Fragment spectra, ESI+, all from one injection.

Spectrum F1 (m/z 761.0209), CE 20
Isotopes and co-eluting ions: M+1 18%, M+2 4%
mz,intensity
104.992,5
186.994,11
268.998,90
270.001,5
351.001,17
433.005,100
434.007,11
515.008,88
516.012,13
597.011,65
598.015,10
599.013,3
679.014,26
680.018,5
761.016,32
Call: Reads as salt cluster ion (C18H27O18Na10+). Estimated probability 0.67. It comes off at 17.6 min.

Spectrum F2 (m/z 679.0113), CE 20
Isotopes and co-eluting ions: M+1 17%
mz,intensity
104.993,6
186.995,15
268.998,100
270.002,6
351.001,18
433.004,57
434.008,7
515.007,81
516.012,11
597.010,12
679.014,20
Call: Reads as salt cluster ion (C16H24O16Na9+). Estimated probability 0.87. It comes off at 17.6 min.

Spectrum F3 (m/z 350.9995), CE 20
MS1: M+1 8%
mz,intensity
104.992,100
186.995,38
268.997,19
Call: Reads as salt cluster ion (C8H12O8Na5+). Estimated probability 0.88. It comes off at 17.7 min.

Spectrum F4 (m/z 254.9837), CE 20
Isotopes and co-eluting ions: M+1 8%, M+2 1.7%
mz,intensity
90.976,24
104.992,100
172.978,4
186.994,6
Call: Reads as salt cluster ion (C5H7O6Na4+). Estimated probability 0.97. It comes off at 17.5 min.

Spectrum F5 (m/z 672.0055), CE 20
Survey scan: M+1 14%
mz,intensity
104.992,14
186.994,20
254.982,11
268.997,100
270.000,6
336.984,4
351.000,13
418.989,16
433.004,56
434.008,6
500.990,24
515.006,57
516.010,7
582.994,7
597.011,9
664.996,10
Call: Reads as multiply charged ion. This ion alone may not settle the call. Estimated probability 0.90. It comes off at 17.5 min.

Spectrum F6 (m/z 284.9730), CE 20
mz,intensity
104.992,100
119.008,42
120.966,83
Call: Reads as inorganic or metal-containing ion. This scan alone may not settle the call. Estimated probability 0.78. It comes off at 17.8 min.

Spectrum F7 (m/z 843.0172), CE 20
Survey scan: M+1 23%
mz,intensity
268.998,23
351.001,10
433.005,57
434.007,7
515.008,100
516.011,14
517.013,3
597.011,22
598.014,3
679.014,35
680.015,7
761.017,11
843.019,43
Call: Reads as salt cluster ion (C20H30O20Na11+). Estimated probability 0.88. It comes off at 17.5 min.

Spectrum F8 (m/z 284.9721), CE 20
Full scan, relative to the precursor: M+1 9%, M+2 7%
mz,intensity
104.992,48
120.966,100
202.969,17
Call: Reads as salt cluster ion (C4H9O8PNa3+). Estimated probability 0.96. It comes off at 17.8 min.

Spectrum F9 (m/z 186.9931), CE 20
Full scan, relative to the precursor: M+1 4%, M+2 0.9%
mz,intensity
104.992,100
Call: Reads as salt cluster ion (C4H6O4Na3+). This scan alone may not settle the call. Estimated probability 0.95. It comes off at 17.6 min.

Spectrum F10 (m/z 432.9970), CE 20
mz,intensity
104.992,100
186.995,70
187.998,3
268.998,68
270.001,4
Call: Reads as salt cluster ion (C10H15O10Na6+). Estimated probability 0.87. It comes off at 17.6 min.

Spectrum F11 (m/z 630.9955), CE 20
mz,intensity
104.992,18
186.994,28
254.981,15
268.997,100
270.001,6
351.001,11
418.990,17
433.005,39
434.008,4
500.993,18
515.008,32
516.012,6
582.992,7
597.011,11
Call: Reads as salt cluster ion (C14H23O15Na7K+). Estimated probability 0.56. It comes off at 17.7 min.

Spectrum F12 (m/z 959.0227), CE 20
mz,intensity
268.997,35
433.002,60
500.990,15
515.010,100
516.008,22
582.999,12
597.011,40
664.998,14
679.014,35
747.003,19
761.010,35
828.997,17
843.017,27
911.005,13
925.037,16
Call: Reads as multiply charged ion. This ion alone may not settle the call. Estimated probability 0.90. It comes off at 17.5 min.

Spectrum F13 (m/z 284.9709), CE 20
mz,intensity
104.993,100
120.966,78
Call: Reads as inorganic or metal-containing ion. Estimated probability 0.80. It comes off at 17.8 min.

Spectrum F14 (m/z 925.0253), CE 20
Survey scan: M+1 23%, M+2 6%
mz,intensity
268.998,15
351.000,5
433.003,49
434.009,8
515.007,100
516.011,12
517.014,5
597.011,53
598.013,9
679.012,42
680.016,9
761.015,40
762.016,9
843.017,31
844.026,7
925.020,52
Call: Reads as salt cluster ion (C22H33O22Na12+). Estimated probability 0.77. It comes off at 17.5 min.

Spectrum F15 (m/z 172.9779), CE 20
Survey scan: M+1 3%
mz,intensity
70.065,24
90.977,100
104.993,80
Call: Reads as salt cluster ion (C3H4O4Na3+). Estimated probability 0.97. It comes off at 17.7 min.

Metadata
Organism or sample type: Homo sapiens
Acquired on: Bruker Impact II QqTOF
Sample: method: HILIC; SeQuant ZIC-pHILIC Column; Bruker Impact II QqTOF; material: serum; clinical group: compensated NAFLD-related cirrhosis; chromatography: HILIC; SeQuant ZIC-pHILIC Column
Data set: Cirrhosis-related metabolomics study
